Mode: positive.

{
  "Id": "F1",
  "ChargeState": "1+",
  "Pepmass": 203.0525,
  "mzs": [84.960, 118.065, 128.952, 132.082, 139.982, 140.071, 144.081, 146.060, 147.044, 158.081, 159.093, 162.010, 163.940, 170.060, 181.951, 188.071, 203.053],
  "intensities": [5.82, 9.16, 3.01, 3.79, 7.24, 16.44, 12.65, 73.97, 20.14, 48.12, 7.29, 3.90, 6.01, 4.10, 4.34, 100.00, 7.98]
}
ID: Likely calcium adduct ion: CaC6H15N2OS+. It comes off at 57 s.

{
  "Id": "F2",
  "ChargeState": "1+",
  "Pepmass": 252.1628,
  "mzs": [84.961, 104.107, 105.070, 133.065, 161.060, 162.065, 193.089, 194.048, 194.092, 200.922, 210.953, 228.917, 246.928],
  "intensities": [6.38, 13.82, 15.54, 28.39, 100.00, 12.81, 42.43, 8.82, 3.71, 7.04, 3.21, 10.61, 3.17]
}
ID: Precursor loses C3H9N to 193.089. Fragments with one fitting formula: 104.107 C5H14NO+. It comes off at 71 s.

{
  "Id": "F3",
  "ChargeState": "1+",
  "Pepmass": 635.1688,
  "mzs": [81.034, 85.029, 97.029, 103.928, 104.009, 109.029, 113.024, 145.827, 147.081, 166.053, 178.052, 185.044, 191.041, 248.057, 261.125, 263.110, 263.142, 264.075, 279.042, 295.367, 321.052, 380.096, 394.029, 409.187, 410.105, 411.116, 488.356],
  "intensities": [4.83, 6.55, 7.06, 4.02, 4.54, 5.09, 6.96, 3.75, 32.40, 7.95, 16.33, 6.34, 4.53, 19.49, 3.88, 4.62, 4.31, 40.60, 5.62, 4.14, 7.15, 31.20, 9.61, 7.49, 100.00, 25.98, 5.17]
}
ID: Fragments with one fitting formula: 113.024 C5H5O3+, 97.029 C5H5O2+, 85.029 C4H5O2+. It comes off at 117 s.

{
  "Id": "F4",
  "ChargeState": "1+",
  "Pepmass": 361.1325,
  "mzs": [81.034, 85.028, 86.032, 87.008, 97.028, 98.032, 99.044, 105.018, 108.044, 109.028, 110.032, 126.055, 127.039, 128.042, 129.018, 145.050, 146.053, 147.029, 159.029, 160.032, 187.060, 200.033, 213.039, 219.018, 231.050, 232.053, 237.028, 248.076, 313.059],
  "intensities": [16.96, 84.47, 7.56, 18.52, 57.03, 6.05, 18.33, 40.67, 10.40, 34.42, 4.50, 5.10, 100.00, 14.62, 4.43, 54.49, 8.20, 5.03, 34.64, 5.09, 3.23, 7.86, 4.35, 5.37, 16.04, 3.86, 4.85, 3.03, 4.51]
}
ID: Ion formula probably C15H22NO9+. The selected precursor is its M+1 isotope peak. It comes off at 132 s.

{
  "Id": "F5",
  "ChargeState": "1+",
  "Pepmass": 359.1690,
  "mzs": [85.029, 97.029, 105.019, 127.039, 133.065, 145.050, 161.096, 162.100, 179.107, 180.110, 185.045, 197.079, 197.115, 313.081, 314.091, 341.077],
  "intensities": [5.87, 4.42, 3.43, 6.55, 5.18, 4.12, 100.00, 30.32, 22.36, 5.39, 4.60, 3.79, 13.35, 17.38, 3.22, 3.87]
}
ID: Precursor loses C6H10O5 to 197.115, C6H12O6 to 179.107. Fragments with one fitting formula: 85.029 C4H5O2+. It comes off at 139 s.

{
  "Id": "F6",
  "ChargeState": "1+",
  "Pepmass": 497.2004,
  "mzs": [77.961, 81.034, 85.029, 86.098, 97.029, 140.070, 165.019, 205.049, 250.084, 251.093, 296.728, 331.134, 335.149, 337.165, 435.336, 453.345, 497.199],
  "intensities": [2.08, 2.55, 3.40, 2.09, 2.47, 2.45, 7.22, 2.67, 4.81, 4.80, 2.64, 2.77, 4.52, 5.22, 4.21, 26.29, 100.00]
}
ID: Fragments with one fitting formula: 97.029 C5H5O2+, 85.029 C4H5O2+, 81.034 C5H5O+. It comes off at 147 s.

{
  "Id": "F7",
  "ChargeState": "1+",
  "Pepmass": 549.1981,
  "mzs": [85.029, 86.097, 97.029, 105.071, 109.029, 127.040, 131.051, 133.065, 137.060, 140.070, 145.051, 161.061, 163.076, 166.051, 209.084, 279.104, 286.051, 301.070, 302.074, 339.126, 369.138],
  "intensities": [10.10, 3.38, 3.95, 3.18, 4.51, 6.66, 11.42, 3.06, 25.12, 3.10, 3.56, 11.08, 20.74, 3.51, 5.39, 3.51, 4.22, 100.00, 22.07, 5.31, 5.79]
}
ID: Fragments with one fitting formula: 127.040 C6H7O3+, 85.029 C4H5O2+. It comes off at 147 s.

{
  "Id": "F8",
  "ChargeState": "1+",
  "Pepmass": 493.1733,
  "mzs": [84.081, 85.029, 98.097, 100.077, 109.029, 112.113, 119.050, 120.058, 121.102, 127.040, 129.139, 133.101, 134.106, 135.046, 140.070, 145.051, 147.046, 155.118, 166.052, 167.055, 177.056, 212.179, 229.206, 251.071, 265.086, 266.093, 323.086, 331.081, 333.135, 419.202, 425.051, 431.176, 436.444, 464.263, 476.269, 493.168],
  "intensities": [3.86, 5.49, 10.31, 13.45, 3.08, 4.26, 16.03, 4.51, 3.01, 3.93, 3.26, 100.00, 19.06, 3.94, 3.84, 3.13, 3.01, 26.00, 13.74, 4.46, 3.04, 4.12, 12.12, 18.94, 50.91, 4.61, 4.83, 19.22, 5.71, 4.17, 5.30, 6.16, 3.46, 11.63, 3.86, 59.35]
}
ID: Fragments with one fitting formula: 155.118 C8H15N2O+, 133.101 C10H13+, 100.077 C5H10NO+, 98.097 C6H12N+, 85.029 C4H5O2+. It comes off at 160 s.

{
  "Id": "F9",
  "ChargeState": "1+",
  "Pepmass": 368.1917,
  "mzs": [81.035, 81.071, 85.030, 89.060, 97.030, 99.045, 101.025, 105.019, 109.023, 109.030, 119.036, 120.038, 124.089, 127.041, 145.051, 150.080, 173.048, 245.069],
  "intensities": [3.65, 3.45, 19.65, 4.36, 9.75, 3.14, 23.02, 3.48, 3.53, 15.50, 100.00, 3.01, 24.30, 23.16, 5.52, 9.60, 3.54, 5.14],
  "ann": ["", "", "", "C4H9O2+", "", "", "", "", "", "", "", "", "", "", "", "", "", ""]
}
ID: Ion formula C15H30NO9+; adduct and structure open. This scan alone may not settle the call. It comes off at 181 s.

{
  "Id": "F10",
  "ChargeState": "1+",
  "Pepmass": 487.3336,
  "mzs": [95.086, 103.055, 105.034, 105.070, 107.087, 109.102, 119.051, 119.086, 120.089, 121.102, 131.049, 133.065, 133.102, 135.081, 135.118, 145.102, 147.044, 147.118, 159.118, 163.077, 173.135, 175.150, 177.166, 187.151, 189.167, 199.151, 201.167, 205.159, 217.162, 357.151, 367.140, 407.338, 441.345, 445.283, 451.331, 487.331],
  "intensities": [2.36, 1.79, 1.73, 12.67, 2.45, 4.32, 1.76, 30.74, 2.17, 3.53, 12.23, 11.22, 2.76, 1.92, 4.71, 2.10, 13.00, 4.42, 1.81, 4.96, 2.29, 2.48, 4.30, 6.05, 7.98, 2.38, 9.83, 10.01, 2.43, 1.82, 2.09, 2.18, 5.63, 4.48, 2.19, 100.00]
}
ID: Fragments with one fitting formula: 135.081 C9H11O+, 121.102 C9H13+, 119.086 C9H11+, 107.087 C8H11+, 105.070 C8H9+, 103.055 C8H7+, 95.086 C7H11+. It comes off at 289 s.

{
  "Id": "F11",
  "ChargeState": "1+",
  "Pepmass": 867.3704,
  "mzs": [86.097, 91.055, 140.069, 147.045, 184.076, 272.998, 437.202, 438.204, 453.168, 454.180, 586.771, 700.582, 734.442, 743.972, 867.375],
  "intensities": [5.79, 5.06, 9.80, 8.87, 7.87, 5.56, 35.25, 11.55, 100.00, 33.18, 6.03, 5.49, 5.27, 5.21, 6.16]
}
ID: Fragments with one fitting formula: 91.055 C7H7+, 86.097 C5H12N+. It comes off at 291 s.

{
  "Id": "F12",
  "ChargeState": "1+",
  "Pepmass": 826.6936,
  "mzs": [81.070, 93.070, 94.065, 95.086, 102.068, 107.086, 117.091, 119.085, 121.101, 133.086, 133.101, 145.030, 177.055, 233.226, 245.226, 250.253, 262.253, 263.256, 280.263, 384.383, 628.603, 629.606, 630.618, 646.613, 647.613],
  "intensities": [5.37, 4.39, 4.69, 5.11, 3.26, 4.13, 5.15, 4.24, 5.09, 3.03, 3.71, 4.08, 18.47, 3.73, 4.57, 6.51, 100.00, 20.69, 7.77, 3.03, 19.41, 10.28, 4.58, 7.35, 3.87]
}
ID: Fragments with one fitting formula: 121.101 C9H13+, 95.086 C7H11+, 81.070 C6H9+. It comes off at 368 s.

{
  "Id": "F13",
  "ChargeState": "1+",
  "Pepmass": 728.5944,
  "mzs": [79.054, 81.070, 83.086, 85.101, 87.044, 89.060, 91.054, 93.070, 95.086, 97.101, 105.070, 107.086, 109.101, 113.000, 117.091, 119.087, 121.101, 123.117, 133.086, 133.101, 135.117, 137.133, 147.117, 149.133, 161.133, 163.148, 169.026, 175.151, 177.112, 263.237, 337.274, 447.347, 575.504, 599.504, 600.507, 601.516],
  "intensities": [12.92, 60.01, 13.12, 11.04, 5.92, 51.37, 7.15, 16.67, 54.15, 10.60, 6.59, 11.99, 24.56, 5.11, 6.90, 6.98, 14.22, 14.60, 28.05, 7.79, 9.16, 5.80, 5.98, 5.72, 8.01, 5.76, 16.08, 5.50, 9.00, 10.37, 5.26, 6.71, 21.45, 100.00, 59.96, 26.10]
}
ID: Fragments with one fitting formula: 163.148 C12H19+, 161.133 C12H17+, 149.133 C11H17+, 147.117 C11H15+, 137.133 C10H17+, 135.117 C10H15+, 133.101 C10H13+, 123.117 C9H15+, 121.101 C9H13+, 109.101 C8H13+, 107.086 C8H11+, 105.070 C8H9+, 97.101 C7H13+, 95.086 C7H11+, 93.070 C7H9+, 91.054 C7H7+, 89.060 C4H9O2+, 87.044 C4H7O2+, 85.101 C6H13+, 83.086 C6H11+, 81.070 C6H9+, 79.054 C6H7+. Commonly read as 89.060 (polyethylene glycol unit), though other structures fit. It comes off at 374 s.

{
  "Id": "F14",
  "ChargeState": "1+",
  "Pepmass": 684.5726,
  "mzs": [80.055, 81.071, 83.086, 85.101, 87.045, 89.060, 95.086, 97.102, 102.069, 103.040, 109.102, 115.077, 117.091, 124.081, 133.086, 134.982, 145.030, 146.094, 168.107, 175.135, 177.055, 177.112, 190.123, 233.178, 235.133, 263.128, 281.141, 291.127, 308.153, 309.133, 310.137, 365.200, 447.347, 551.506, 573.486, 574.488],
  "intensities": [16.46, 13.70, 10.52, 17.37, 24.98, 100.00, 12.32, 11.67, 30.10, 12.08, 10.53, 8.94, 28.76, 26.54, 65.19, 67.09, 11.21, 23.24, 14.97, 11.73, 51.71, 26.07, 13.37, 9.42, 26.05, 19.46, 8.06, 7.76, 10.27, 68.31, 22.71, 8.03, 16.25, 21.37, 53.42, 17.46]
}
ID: Fragments with one fitting formula: 95.086 C7H11+, 89.060 C4H9O2+, 87.045 C4H7O2+, 85.101 C6H13+, 83.086 C6H11+, 81.071 C6H9+. Commonly read as 89.060 (polyethylene glycol unit), though other structures fit. It comes off at 375 s.

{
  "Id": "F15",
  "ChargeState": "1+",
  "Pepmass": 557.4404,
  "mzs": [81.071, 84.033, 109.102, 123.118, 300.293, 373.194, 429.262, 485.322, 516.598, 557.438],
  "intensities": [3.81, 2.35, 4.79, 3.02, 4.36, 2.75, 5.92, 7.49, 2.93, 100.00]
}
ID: Ion formula C30H62NaO7+; adduct and structure open. Another ion of the same compound would help confirm this. It comes off at 376 s.

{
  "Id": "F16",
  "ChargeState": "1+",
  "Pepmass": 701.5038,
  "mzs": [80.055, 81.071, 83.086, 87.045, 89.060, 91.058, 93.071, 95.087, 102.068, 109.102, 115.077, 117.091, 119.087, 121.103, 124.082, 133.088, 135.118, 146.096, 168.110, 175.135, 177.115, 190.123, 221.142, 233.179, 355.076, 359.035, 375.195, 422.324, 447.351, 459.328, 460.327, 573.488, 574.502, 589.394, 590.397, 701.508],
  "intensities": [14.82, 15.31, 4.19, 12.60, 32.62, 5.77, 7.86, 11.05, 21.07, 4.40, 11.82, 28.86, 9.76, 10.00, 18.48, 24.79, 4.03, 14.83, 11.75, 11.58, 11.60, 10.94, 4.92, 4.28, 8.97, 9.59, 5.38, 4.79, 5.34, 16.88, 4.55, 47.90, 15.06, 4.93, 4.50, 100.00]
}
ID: Fragments with one fitting formula: 146.096 C10H12N+, 117.091 C6H13O2+, 109.102 C8H13+, 95.087 C7H11+, 93.071 C7H9+, 89.060 C4H9O2+, 87.045 C4H7O2+, 83.086 C6H11+, 81.071 C6H9+. Commonly read as 89.060 (polyethylene glycol unit), though other structures fit. It comes off at 379 s.

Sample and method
Source: Zea mays with Bacillus subtilis
MS platform: Q-Exactive
Preparation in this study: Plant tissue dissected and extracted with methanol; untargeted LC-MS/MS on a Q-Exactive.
Treatment: Bacillus subtilis inoculation
Material: corn plant tissue
Extract: methanol
Study: Corn-Bacillus Interaction V
